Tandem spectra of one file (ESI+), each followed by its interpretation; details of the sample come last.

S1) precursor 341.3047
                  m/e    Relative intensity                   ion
              69.0704                    23               C5H9+
              71.0860                    22              C5H11+
              81.0705                    12               C6H9+
              83.0859                    39              C6H11+
              85.0289                    12             C4H5O2+
              92.0215                    21
              95.0861                    26              C7H11+
              97.1013                    22              C7H13+
              99.0809                    11             C6H11O+
             299.2576                   100
What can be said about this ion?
The ion is C21H41O3+. May be an in-source fragment. Observed at 3.8 min.

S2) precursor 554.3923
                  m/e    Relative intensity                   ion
              60.0814                     3
              86.0969                    11             C5H12N+
              92.0229                     2
             104.1073                     1
             124.9999                     5            C2H6O4P+
             184.0731                   100
             478.3256                     1
             496.3395                    25 C24H51NO7P+ (loss of C2H6N2)
             497.3432                     2
What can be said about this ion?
C26H57N3O7P+; most likely C26H53N2O7P as [M+NH4]+. No structure assigned. Observed at 3.7 min.

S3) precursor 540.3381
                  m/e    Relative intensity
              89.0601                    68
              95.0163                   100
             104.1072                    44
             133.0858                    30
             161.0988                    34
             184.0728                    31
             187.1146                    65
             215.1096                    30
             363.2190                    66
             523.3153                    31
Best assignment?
Fragments with one fitting formula: 133.0858 C6H13O3+, 104.1072 C5H14NO+, 89.0601 C4H9O2+. Commonly read as 133.0858 (polyethylene glycol unit), 104.1072 (choline), 89.0601 (polyethylene glycol unit), though other structures fit. Observed at 3.6 min.

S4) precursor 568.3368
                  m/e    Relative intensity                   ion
              60.0814                     3
              86.0969                    23             C5H12N+
              92.0203                     3
             104.1072                   100            C5H14NO+
             146.9814                    23          C2H5NaO4P+
             184.0734                     8
             363.2873                     4         C21H40NaO3+
             375.2493                     7
             509.2630                    43
             568.3369                    58 C28H52NNaO7P+ (precursor)
Identity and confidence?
C28H52NNaO7P+; most likely C28H52NO7P as [M+Na]+. No structure assigned. Likely class: Glycerophospholipids. Observed at 3.7 min.

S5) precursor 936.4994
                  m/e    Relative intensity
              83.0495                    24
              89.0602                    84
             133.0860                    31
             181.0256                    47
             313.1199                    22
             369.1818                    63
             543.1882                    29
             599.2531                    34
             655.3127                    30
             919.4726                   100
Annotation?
Fragments with one fitting formula: 133.0860 C6H13O3+, 89.0602 C4H9O2+, 83.0495 C5H7O+. Commonly read as 133.0860 (polyethylene glycol unit), 89.0602 (polyethylene glycol unit), though other structures fit. Observed at 3.6 min.

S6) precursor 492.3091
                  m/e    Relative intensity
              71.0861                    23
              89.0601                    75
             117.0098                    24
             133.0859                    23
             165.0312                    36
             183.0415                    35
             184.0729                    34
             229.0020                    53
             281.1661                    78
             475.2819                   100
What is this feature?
Fragments with one fitting formula: 133.0859 C6H13O3+, 89.0601 C4H9O2+, 71.0861 C5H11+. Commonly read as 133.0859 (polyethylene glycol unit), 89.0601 (polyethylene glycol unit), though other structures fit. Observed at 3.7 min.

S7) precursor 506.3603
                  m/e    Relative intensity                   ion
              60.0815                     7             C3H10N+
              67.0548                     2
              86.0969                    21             C5H12N+
             104.1073                   100            C5H14NO+
             105.1108                     3
             124.9998                     8            C2H6O4P+
             184.0730                    18          C5H15NO4P+
             213.0516                     2
             259.0132                     3
             506.3594                    39 C26H53NO6P+ (precursor)
Which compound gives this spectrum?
Likely the lipid LPC O-18:2 (C26H52NO6P, [M+H]+). Observed at 3.8 min.

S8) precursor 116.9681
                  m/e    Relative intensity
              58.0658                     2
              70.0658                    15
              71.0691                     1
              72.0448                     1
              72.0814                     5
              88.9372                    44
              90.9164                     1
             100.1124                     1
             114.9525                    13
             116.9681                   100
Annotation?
Likely inorganic or metal-containing ion. Observed at 3.8 min.

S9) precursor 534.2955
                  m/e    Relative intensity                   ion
              59.0611                    23
              86.0969                    32             C5H12N+
             104.1073                   100            C5H14NO+
             119.0857                    47              C9H11+
             120.0892                    20
             184.0732                    52
             377.0904                    14
             433.1533                    55
             475.2221                    18 C21H41KO7P+ (loss of C3H9N)
             534.2927                    45 C24H50KNO7P+ (precursor)
What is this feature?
Likely the lipid LPC 16:0 (C24H50NO7P, [M+K]+). Observed at 3.8 min.

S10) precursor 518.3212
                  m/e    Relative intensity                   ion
              57.0706                    13               C4H9+
              71.0861                    16              C5H11+
              81.0704                     6               C6H9+
              85.1016                    11              C6H13+
              86.0969                    41             C5H12N+
              95.0859                     9              C7H11+
             146.9815                   100          C2H5NaO4P+
             313.2731                    46
             459.2474                    39
             518.3212                    96 C24H50NNaO7P+ (precursor)
Identity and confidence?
Likely the lipid LPC 16:0 (C24H50NO7P, [M+Na]+). Observed at 3.6 min.

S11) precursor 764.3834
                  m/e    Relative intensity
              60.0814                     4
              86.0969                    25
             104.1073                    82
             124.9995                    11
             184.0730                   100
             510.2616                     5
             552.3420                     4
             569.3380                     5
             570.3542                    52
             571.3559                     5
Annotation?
Fragments with one fitting formula: 104.1073 C5H14NO+, 86.0969 C5H12N+. Commonly read as 104.1073 (choline), though other structures fit. Observed at 3.6 min.

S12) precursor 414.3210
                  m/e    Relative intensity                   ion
              57.0706                    11               C4H9+
              71.0861                    39              C5H11+
              85.1017                    22              C6H13+
              89.0601                    46
              93.0703                     8               C7H9+
             121.0648                    64              C8H9O+
             133.0859                    17
             165.0907                    28           C10H13O2+
             271.1534                   100
             397.2942                    36
Annotation?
The ion is C23H44NO5+. Observed at 3.6 min.

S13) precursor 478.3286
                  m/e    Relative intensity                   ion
              71.0736                     6
              71.0861                     5              C5H11+
              86.0969                    67             C5H12N+
             124.9997                    17            C2H6O4P+
             163.0151                    22            C5H8O4P+
             181.0254                     5
             184.0730                     7          C5H15NO4P+
             337.2731                     5
             419.2550                    10
             478.3286                   100 C24H49NO6P+ (precursor)
Best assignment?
Likely the lipid LPC 16:0 (C24H50NO7P, [M+H-H2O]+). Observed at 3.6 min.

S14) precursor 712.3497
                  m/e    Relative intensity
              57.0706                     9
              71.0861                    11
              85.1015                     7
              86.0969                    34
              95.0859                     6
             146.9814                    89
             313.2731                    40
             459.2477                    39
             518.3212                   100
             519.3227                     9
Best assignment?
Fragments with one fitting formula: 95.0859 C7H11+, 86.0969 C5H12N+, 85.1015 C6H13+, 71.0861 C5H11+. Observed at 3.7 min.

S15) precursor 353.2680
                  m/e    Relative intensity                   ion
              71.0861                    40              C5H11+
              85.1018                    21              C6H13+
              89.0602                    36
              93.0704                    16               C7H9+
             103.0757                    56            C5H11O2+
             121.0649                   100              C8H9O+
             165.0907                    46           C10H13O2+
             227.1273                    67           C12H19O4+
             324.1497                    24
             325.1538                    16
Which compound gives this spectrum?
C21H37O4+; most likely C21H36O4 as [M+H]+. No structure assigned. Observed at 3.7 min.
Chance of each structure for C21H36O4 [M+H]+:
- 26% 2-[2-(2-nonoxyethoxy)ethoxy]ethoxybenzene, CCCCCCCCCOCCOCCOCCOc1ccccc1
- 7% 2-[2-[2-(4-nonylphenoxy)ethoxy]ethoxy]ethanol, CCCCCCCCCc1ccc(OCCOCCOCCO)cc1
- 67% none of these

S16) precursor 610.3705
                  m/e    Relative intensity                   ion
              60.0816                     3
              86.0970                    18             C5H12N+
              89.0597                     1
             104.1073                     1
             124.9998                    11            C2H6O4P+
             184.0731                   100          C5H15NO4P+
             610.3718                    20 C29H57NO10P+ (precursor)
Which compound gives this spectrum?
Tentatively the lipid PC 21:1;O2 (C29H56NO10P, [M+H]+). Observed at 3.8 min.

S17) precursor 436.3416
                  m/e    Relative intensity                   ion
              57.0707                     7               C4H9+
              71.0861                    16              C5H11+
              82.9896                     5
              92.0208                    13
             117.0102                    11
             149.0231                   100             C8H5O3+
             165.0312                    14
             167.0336                    19             C8H7O4+
             183.0415                    16
             229.0032                    23
Identity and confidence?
C26H46NO4+; most likely C26H42O4 as [M+NH4]+. No structure assigned. Likely class: Benzene and substituted derivatives. Observed at 3.7 min.

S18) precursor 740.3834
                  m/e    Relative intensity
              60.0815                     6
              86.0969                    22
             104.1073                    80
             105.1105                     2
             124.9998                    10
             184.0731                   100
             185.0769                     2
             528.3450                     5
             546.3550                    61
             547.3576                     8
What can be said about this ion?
Fragments with one fitting formula: 104.1073 C5H14NO+, 86.0969 C5H12N+. Commonly read as 104.1073 (choline), though other structures fit. Observed at 3.6 min.

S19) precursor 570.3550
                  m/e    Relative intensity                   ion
              60.0815                    11             C3H10N+
              86.0969                    35             C5H12N+
             104.1073                    96            C5H14NO+
             105.1105                     4
             124.9997                    15            C2H6O4P+
             146.9818                     3
             184.0730                   100          C5H15NO4P+
             510.2655                     4
             552.3441                     5
             570.3544                    48 C30H53NO7P+ (precursor)
Identity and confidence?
The ion is C30H53NO7P+. Likely class: Glycerophospholipids. Observed at 3.6 min.

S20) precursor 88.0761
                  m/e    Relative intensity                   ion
              56.0502                     1
              58.0659                     1
              70.0658                    36 C4H8N+ (loss of H2O)
              71.0499                     1
              72.0450                    13 C3H6NO+ (loss of CH4)
              72.0814                     2
              72.9986                     2
              88.0761                   100 C4H10NO+ (precursor)
What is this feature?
C4H10NO+; most likely C4H9NO as [M+H]+. No structure assigned. Observed at 3.6 min.

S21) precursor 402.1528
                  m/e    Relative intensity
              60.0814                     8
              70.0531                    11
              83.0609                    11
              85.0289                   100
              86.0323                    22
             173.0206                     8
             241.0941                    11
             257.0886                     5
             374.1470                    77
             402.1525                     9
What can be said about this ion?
Fragments with one fitting formula: 85.0289 C4H5O2+, 83.0609 C4H7N2+, 60.0814 C3H10N+. Commonly read as 85.0289 (the acylcarnitine marker), though other structures fit. Observed at 3.7 min.

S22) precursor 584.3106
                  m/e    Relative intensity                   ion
              73.0290                     8             C3H5O2+
              86.0968                    24             C5H12N+
              89.0602                     9
              92.0208                    14
             104.1072                   100            C5H14NO+
             116.9679                     8
             195.0361                    14
             525.2343                    20
             566.1850                     4
             584.3134                    63 C28H52KNO7P+ (precursor)
What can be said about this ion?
Tentatively the lipid LPC 20:3 (C28H52NO7P, [M+K]+). Another ion of the same compound would help confirm this. Observed at 3.6 min.

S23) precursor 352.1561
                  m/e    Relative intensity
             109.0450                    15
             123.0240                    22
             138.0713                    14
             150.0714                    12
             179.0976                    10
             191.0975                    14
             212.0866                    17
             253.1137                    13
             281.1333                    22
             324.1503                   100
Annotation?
Not annotated. Observed at 3.6 min.

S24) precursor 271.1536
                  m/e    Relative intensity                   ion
              76.0764                    15
              89.0601                    48             C4H9O2+
              92.0229                     6
              93.0703                    25               C7H9+
              95.0496                     4
             105.0449                     3
             121.0648                   100              C8H9O+
             133.0860                    14            C6H13O3+
             165.0908                    27           C10H13O2+
             271.1527                     6 C14H23O5+ (precursor)
What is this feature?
[M+H]+ of C14H22O5, probably 2-[2-[2-(2-phenoxyethoxy)ethoxy]ethoxy]ethanol, OCCOCCOCCOCCOc1ccccc1. Likely class: Phenol ethers. Observed at 3.6 min.
Chance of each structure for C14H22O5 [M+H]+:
- 76% 2-[2-[2-(2-phenoxyethoxy)ethoxy]ethoxy]ethanol, OCCOCCOCCOCCOc1ccccc1
- 24% none of these

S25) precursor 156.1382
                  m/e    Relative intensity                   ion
              58.0659                   100 C3H8N+ (loss of C6H10O)
              70.0657                    13 C4H8N+ (loss of C5H10O)
              73.0763                     6
              92.0180                     6
              92.0242                    13
              97.0763                    13
              98.0968                    81 C6H12N+ (loss of C3H6O)
             110.0715                    95
             114.9523                    13
             156.1381                    79 C9H18NO+ (precursor)
Annotation?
Tentatively Triacetonamine, CC1(C)CC(=O)CC(C)(C)N1 (C9H17NO, [M+H]+). Observed at 3.6 min.
Chance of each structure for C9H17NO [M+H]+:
- 62% Triacetonamine, CC1(C)CC(=O)CC(C)(C)N1
- 38% none of these

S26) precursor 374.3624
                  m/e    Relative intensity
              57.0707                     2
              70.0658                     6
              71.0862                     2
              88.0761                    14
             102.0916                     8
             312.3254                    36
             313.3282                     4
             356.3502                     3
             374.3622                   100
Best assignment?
The ion is C22H48NO3+. Observed at 3.8 min.

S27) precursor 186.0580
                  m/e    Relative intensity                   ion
              84.9601                     4
              88.0218                     1 C3H6NS+ (loss of C5H6O2)
              93.0575                     4             C6H7N+•
             106.0653                    15 C7H8N+ (loss of CH4O2S)
             124.9996                     2
             130.1590                     1
             168.0472                     4 C8H10NOS+ (loss of H2O)
             186.0578                   100 C8H12NO2S+ (precursor)
What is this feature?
Tentative composition C8H12NO2S+. Observed at 3.8 min.

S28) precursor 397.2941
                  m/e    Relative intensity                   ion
              57.0707                    19               C4H9+
              71.0861                    53              C5H11+
              85.1017                    28              C6H13+
              89.0601                    55
              93.0703                    15               C7H9+
             121.0648                    79              C8H9O+
             133.0858                    25
             165.0907                    35           C10H13O2+
             209.1167                     9           C12H17O3+
             271.1533                   100
What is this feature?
The ion is C23H41O5+. Observed at 3.7 min.

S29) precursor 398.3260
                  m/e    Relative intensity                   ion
              57.0707                    32               C4H9+
              71.0862                    64              C5H11+
              85.1018                    43              C6H13+
              89.0601                    74
             121.0649                   100              C8H9O+
             133.0858                    31
             165.0908                    43           C10H13O2+
             271.1536                    97
             272.1574                    31
             398.3274                    75 C23H44NO4+ (precursor)
What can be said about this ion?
C23H44NO4+; most likely C23H40O4 as [M+NH4]+. No structure assigned. Likely class: Phenol ethers. Observed at 3.7 min.

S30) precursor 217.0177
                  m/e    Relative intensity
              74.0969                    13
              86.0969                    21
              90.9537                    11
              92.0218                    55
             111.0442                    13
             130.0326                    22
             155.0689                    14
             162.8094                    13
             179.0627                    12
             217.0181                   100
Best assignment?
Fragments with one fitting formula: 111.0442 C6H7O2+. Observed at 3.6 min.

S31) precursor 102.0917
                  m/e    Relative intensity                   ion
              53.0030                    26
              58.0659                    30 C3H8N+ (loss of C2H4O)
              59.0499                   100 C3H7O+ (loss of C2H5N)
              60.0452                    30 C2H6NO+ (loss of C3H6)
              60.0533                     9
              61.0292                    59
              72.0814                    16 C4H10N+ (loss of CH2O)
              74.0971                    84 C4H12N+ (loss of CO)
              84.0895                     9
             102.0917                    20 C5H12NO+ (precursor)
Identity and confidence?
Tentative composition C5H12NO+. Observed at 3.8 min.

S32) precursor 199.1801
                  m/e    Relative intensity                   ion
              69.0705                    16               C5H9+
              72.0450                     9             C3H6NO+
              74.0970                   100             C4H12N+
              83.0860                     4              C6H11+
              98.9757                    26
             100.0760                    32 C5H10NO+ (loss of C6H13N)
             111.1171                    14 C8H15+ (loss of C3H8N2O)
             116.9860                    15
             134.9960                     4
             199.1801                    45 C11H23N2O+ (precursor)
What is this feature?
C11H23N2O+; most likely C11H22N2O as [M+H]+. No structure assigned. Observed at 3.6 min.
Chance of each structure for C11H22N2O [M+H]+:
- 18% 3-cyclohexyl-1,1-diethylurea, CCN(CC)C(=O)NC1CCCCC1
- 82% none of these

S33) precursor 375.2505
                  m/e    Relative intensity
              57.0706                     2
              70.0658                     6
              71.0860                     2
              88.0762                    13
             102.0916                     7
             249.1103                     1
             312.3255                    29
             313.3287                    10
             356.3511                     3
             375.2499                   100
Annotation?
Fragments with one fitting formula: 102.0916 C5H12NO+, 88.0762 C4H10NO+, 71.0860 C5H11+, 70.0658 C4H8N+. Commonly read as 70.0658 (proline immonium), though other structures fit. Observed at 3.7 min.

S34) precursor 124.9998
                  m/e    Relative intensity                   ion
              83.0609                     2
              84.0812                     7
              84.9603                    15
              92.0208                     5
              96.0686                     1
              97.0766                     6
              98.9845                    73 H4O4P+ (loss of C2H2)
             108.0807                     2
             110.0839                     5
             124.9998                   100 C2H6O4P+ (precursor)
What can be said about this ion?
Tentative composition C2H6O4P+. May be an in-source fragment. Observed at 3.6 min.

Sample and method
Acquired on: Q-Exactive MS
Study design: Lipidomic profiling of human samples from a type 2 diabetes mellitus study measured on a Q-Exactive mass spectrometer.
This injection: run type: pooled QC
Project: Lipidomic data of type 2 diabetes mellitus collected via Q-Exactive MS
